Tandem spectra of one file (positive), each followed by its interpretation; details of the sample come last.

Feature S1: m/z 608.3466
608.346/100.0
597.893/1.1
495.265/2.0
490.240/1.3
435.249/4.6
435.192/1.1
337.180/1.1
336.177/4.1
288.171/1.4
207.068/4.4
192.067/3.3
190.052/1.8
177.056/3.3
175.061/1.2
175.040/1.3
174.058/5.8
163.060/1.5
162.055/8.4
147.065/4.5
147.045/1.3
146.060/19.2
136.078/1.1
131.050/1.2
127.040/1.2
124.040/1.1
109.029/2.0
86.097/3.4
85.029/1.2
Ion C28H51N5NaO6S+, likely [M+Na]+ of C28H51N5O6S; structure open. Another ion of the same compound would help confirm this. tR 3.5 min.
Fragment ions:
  85.029 C4H5O2+
  86.097 C5H12N+
  109.029 C6H5O2+
  124.040 C6H6NO2+
  127.040 C6H7O3+
  131.050 C9H7O+
  146.060 C9H8NO+
  162.055 C9H8NO2+
  174.058 C7H12NO2S+
  175.040 C5H12NaO3S+
  190.052 C5H13NNaO3S+
  435.192 C20H32N2NaO5S+
  608.346 C28H51N5NaO6S+ (precursor)

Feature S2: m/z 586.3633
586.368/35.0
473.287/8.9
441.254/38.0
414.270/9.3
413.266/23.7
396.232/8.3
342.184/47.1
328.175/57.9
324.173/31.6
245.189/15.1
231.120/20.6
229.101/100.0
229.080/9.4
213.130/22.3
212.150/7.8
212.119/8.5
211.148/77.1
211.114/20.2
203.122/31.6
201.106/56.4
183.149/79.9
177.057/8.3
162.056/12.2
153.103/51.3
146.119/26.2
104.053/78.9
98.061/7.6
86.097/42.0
Ion C28H52N5O6S+, likely [M+H]+ of C28H51N5O6S; structure open. A better scan would help confirm this. tR 3.5 min.
Fragment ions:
  86.097 C5H12N+
  98.061 C5H8NO+
  104.053 C4H10NS+
  153.103 C8H13N2O+
  162.056 C9H8NO2+
  183.149 C10H19N2O+
  201.106 C9H17N2OS+
  203.122 C9H19N2OS+
  211.114 C12H19OS+
  211.148 C16H19+
  213.130 C12H21OS+
  231.120 C15H19S+
  324.173 C16H26N3O2S+
  328.175 C16H26NO6+
  342.184 C16H28N3O3S+
  396.232 C20H34N3O3S+
  586.368 C28H52N5O6S+ (precursor)

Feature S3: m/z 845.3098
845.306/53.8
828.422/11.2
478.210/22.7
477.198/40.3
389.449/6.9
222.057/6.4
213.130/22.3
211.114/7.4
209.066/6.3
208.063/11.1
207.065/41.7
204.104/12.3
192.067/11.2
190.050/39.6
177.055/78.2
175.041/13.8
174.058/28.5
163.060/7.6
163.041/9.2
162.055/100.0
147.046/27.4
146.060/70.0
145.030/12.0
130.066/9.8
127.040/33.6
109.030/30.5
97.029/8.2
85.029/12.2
By mass alone: 130.066 C9H8N+, 97.029 C5H5O2+, 85.029 C4H5O2+. Formula: undetermined. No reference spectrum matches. tR 3.5 min.

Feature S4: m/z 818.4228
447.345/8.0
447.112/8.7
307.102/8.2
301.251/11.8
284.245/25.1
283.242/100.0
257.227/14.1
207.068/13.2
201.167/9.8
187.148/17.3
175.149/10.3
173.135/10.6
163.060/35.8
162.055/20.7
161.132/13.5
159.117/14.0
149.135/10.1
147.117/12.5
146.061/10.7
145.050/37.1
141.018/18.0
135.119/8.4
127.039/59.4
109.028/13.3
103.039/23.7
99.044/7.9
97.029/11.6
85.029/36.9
By mass alone: 161.132 C12H17+, 159.117 C12H15+, 147.117 C11H15+, 103.039 C4H7O3+, 85.029 C4H5O2+. Formula: undetermined. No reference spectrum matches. tR 3.5 min.

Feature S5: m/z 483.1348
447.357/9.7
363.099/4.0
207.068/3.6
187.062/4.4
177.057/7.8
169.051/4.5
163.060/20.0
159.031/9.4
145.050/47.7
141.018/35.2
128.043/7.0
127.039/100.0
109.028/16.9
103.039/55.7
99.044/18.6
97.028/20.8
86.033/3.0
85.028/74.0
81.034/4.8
Ion formula probably C18H27O15+. tR 3.5 min.
Fragment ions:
  81.034 C5H5O+
  85.028 C4H5O2+
  97.028 C5H5O2+
  99.044 C5H7O2+
  103.039 C4H7O3+
  109.028 C6H5O2+
  127.039 C6H7O3+
  141.018 C6H5O4+
  145.050 C6H9O4+
  163.060 C6H11O5+
  169.051 C8H9O4+

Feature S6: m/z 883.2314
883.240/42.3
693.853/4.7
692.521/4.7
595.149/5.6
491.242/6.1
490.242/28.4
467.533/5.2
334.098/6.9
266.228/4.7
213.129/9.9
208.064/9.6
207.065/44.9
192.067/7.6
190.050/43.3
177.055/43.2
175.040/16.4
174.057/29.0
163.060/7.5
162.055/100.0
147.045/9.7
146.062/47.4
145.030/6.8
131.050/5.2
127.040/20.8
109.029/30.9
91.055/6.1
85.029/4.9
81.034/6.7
By mass alone: 91.055 C7H7+, 81.034 C5H5O+. Formula: undetermined. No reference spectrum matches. tR 3.5 min.

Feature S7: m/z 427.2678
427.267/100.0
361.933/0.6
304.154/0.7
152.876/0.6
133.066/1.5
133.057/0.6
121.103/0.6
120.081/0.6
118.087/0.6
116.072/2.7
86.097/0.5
By mass alone: 120.081 C8H10N+, 118.087 C5H12NO2+, 116.072 C5H10NO2+, 86.097 C5H12N+. Commonly read as 120.081 (phenylalanine immonium), 86.097 (leucine or isoleucine immonium), though other structures fit. Formula: undetermined. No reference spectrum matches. tR 3.5 min.

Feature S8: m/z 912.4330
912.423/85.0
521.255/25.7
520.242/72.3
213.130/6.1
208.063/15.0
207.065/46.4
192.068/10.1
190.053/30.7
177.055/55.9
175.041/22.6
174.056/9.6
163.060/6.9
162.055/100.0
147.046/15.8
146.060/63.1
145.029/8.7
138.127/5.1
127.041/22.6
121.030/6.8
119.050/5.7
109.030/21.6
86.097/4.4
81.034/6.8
By mass alone: 138.127 C9H16N+, 81.034 C5H5O+. Formula: undetermined. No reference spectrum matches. tR 3.5 min.

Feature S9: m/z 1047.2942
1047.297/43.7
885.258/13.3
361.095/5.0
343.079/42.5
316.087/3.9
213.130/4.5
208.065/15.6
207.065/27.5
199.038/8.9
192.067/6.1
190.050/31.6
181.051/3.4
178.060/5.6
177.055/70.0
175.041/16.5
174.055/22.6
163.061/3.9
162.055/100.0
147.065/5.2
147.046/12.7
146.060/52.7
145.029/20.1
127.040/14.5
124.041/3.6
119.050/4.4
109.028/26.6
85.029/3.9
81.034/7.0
Ion formula probably C46H56NaO26+. Another ion of the same compound would help confirm this. tR 3.6 min.

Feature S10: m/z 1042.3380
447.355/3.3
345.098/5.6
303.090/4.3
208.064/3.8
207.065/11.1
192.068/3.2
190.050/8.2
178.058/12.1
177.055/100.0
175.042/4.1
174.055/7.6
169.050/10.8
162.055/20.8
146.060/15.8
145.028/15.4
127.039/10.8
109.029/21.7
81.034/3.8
Ion formula probably C46H60NO26+. tR 3.6 min.
Fragment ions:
  109.029 C6H5O2+
  127.039 C6H7O3+
  145.028 C9H5O2+
  162.055 C9H8NO2+
  169.050 C8H9O4+
  174.055 C10H8NO2+
  177.055 C10H9O3+
  190.050 C10H8NO3+
  207.065 C11H11O4+
  345.098 C18H17O7+

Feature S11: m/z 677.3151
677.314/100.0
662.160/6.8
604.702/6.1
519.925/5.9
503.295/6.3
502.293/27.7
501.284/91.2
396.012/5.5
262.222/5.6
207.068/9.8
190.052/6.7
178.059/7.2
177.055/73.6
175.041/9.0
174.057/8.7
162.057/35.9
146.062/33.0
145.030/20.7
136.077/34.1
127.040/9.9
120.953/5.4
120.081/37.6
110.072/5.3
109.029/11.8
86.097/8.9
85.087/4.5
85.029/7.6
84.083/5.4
Losses from the precursor: C6H8O6 to 501.284. By mass alone: 127.040 C6H7O3+, 120.081 C8H10N+, 109.029 C6H5O2+, 86.097 C5H12N+, 85.029 C4H5O2+. Commonly read as 120.081 (phenylalanine immonium), though other structures fit. Formula: undetermined. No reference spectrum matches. tR 3.6 min.

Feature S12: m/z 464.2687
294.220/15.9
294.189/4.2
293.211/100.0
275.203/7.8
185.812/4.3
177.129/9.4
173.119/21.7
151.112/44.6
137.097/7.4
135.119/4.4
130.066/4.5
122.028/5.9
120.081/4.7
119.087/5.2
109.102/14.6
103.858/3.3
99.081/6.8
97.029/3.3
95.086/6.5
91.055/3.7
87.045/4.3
By mass alone: 99.081 C6H11O+, 95.086 C7H11+. Formula: undetermined. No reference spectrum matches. tR 3.6 min.

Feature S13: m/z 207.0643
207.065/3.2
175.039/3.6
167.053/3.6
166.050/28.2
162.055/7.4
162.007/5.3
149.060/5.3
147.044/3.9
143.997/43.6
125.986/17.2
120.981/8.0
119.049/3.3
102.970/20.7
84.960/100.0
Probably not a sample metabolite as such: calcium adduct ion, CaC5H15N2O4+. tR 3.7 min.

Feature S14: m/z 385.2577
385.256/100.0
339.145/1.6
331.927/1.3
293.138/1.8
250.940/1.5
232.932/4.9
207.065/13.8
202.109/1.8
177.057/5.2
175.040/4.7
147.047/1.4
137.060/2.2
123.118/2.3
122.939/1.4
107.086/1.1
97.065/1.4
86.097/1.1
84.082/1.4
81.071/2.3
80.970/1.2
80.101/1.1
By mass alone: 123.118 C9H15+, 107.086 C8H11+, 97.065 C6H9O+, 86.097 C5H12N+, 84.082 C5H10N+, 81.071 C6H9+. Formula: undetermined. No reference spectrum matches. tR 3.7 min.

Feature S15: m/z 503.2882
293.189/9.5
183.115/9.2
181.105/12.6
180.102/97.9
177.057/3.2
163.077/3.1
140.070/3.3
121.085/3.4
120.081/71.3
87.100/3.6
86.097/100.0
By mass alone: 120.081 C8H10N+, 86.097 C5H12N+. Commonly read as 120.081 (phenylalanine immonium), 86.097 (leucine or isoleucine immonium), though other structures fit. Formula: undetermined. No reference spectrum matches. tR 3.7 min.

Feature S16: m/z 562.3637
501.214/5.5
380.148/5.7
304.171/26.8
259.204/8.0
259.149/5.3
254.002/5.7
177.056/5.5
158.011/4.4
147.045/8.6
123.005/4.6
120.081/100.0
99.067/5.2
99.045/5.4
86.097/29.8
By mass alone: 120.081 C8H10N+, 99.045 C5H7O2+, 86.097 C5H12N+. Commonly read as 120.081 (phenylalanine immonium), 86.097 (leucine or isoleucine immonium), though other structures fit. Formula: undetermined. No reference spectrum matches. tR 3.7 min.

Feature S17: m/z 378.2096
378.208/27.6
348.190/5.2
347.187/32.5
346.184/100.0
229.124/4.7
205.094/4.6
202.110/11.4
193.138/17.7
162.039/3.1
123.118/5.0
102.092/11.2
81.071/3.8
Losses from the precursor: CH4O to 346.184. By mass alone: 123.118 C9H15+, 102.092 C5H12NO+. Formula: undetermined. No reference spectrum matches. tR 3.7 min.

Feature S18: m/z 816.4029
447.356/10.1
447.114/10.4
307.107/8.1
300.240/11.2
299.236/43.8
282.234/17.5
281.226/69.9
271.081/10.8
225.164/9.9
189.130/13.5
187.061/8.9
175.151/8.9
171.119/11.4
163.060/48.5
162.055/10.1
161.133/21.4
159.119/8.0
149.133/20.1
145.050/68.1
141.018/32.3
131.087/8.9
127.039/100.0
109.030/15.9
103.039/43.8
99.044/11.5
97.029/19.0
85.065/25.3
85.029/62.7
By mass alone: 161.133 C12H17+, 149.133 C11H17+, 103.039 C4H7O3+, 97.029 C5H5O2+, 85.029 C4H5O2+. Formula: undetermined. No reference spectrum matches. tR 3.7 min.

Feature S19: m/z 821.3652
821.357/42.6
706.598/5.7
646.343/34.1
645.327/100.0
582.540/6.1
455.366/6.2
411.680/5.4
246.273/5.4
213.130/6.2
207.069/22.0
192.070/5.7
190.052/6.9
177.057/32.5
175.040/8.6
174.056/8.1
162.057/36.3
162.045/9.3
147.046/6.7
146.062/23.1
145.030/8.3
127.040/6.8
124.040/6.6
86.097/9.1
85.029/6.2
By mass alone: 127.040 C6H7O3+, 124.040 C6H6NO2+, 86.097 C5H12N+, 85.029 C4H5O2+. Formula: undetermined. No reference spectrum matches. tR 3.7 min.

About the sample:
Source: Zea mays
Instrument: Q-Exactive
Study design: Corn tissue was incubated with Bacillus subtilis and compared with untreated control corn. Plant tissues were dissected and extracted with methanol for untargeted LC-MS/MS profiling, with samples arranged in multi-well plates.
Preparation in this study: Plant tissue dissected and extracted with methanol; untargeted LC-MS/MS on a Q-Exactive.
Extract: methanol
Treatment: untreated control
Material: corn plant tissue
Project: Corn-Bacillus Interaction V
